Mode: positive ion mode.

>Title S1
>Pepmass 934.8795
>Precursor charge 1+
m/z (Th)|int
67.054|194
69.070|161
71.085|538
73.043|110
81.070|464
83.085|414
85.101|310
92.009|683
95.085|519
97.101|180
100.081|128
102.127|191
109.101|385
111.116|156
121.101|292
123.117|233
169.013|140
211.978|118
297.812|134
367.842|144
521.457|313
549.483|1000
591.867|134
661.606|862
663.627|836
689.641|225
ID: The ion is C59H116NO6+. RT = 28.9 min Energy setting: 30.
Annotated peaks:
  689.641: C45H85O4+
  663.627: C43H83O4+
  169.013: C7H5O5+
  123.117: C9H15+
  121.101: C9H13+
  111.116: C8H15+
  109.101: C8H13+
  97.101: C7H13+
  95.085: C7H11+
  85.101: C6H13+
  83.085: C6H11+
  81.070: C6H9+
  71.085: C5H11+
  69.070: C5H9+
  67.054: C5H7+

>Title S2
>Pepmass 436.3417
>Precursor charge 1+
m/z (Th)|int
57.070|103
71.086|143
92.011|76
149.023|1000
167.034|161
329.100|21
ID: Ion C26H46NO4+, likely [M+NH4]+ of C26H42O4; structure open. RT = 28.9 min Energy setting: 30.
Ranked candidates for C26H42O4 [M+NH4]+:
  Dinonyl phthalate, CCCCCCCCCOC(=O)c1ccccc1C(=O)OCCCCCCCCC, p=0.11
  Octyl decyl phthalate, CCCCCCCCCCOC(=O)c1ccccc1C(=O)OCCCCCCCC, p=0.05
  1-O-heptyl 2-O-undecyl benzene-1,2-dicarboxylate, CCCCCCCCCCCOC(=O)c1ccccc1C(=O)OCCCCCCC, p=0.04
  bis(2-ethylheptyl) benzene-1,2-dicarboxylate, CCCCCC(CC)COC(=O)c1ccccc1C(=O)OCC(CC)CCCCC, p=0.03
  something else, p=0.77
Annotated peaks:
  167.034: C8H7O4+
  149.023: C8H5O3+
  71.086: C5H11+
  57.070: C4H9+

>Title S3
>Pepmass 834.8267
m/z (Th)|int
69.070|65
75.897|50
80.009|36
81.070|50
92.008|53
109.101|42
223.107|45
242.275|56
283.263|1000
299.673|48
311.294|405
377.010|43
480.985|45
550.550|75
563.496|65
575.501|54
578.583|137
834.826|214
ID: Ion formula probably C54H108NO4+. RT = 28.9 min Energy setting: 30.
Annotated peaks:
  834.826: C54H108NO4+ (precursor)
  311.294: C20H39O2+
  283.263: C18H35O2+
  109.101: C8H13+
  81.070: C6H9+
  69.070: C5H9+

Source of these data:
Species: Mus musculus
Mass spectrometer: Thermo Q Exactive Orbitrap
Run details: dose: 100 uM; genotype: wild type; time: 96 h; material: differentiated adipocytes (cultured cells); strain: 3T3-L1; treatment: odd-chain fatty acid mix (FA 15:0, FA 17:0)
Dataset: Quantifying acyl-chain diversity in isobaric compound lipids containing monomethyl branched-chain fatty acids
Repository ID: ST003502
